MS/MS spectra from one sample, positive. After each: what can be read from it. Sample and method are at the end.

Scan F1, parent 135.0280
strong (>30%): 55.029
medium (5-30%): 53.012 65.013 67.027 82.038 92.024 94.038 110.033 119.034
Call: Fragments with one fitting formula: 82.038 C3H4N3+, 55.029 C2H3N2+, 53.012 C2HN2+. tR 0.4 min.

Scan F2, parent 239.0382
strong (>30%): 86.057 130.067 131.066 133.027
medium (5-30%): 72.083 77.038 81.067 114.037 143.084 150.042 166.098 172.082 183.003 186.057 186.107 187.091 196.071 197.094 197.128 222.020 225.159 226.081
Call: Unknown. tR 1.4 min.

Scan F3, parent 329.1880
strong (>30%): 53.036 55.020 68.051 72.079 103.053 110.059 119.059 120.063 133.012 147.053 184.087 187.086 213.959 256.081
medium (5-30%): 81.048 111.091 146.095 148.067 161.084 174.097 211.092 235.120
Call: Fragments with one fitting formula: 72.079 C4H10N+, 68.051 C4H6N+. tR 1.4 min.

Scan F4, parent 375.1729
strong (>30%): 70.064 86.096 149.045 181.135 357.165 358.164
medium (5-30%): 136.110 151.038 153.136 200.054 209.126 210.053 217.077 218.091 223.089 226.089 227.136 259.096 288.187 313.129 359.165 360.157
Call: Precursor loses H2O to 357.165. Fragments with one fitting formula: 86.096 C5H12N+, 70.064 C4H8N+. tR 1.8 min.

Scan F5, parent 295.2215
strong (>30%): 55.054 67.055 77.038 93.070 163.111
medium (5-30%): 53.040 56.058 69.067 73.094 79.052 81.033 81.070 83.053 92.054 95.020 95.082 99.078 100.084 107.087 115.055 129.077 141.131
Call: Fragments with one fitting formula: 93.070 C7H9+, 81.070 C6H9+, 67.055 C5H7+, 55.054 C4H7+, 53.040 C4H5+. tR 1.9 min.

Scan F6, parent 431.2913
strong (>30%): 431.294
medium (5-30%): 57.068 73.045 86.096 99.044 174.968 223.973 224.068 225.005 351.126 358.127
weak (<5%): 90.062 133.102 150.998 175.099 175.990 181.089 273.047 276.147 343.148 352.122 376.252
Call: Fragments with one fitting formula: 86.096 C5H12N+, 57.068 C4H9+. tR 2.3 min.

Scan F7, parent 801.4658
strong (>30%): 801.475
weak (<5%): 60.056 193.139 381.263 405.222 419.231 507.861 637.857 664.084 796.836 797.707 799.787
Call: Ion C43H70NaO12+, likely [M+Na]+ of C43H70O12; structure open. This scan alone may not settle the call. Confidence 0.83. tR 3.5 min.
Ranked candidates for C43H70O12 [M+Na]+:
Trinactin, CCC1CC2CCC(O2)C(C)C(=O)OC(CC)CC2CCC(O2)C(C)C(=O)OC(CC)CC2CCC(O2)C(C)C(=O)OC(C)CC2CCC(O2)C(C)C(=O)O1 (0.30)
CCC1CC2CCC(O2)C(C)C(=O)OC(C)CC2CCC(O2)C(C)C(=O)OC(C(C)C)CC2CCC(O2)C(C)C(=O)OC(C)CC2CCC(O2)C(C)C(=O)O1 (0.30)
not listed (0.40)

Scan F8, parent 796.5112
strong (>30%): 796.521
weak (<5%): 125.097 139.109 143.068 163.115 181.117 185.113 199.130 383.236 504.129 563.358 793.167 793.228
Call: Ion formula probably C43H74NO12+. tR 3.6 min.

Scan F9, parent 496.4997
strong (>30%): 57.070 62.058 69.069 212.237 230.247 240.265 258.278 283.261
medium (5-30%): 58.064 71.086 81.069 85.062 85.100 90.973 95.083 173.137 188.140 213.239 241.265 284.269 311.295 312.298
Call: Fragments with one fitting formula: 85.100 C6H13+, 71.086 C5H11+, 69.069 C5H9+, 58.064 C3H8N+, 57.070 C4H9+. tR 3.7 min.

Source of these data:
Organism: Antarctic bacteria
Mass spectrometer: Agilent QTOF
Sample metadata: medium: M1; treatment: untreated control
Dataset: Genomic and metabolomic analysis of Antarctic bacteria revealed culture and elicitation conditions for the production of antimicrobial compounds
Keywords: Metabolome, Antarctic, Bacteria
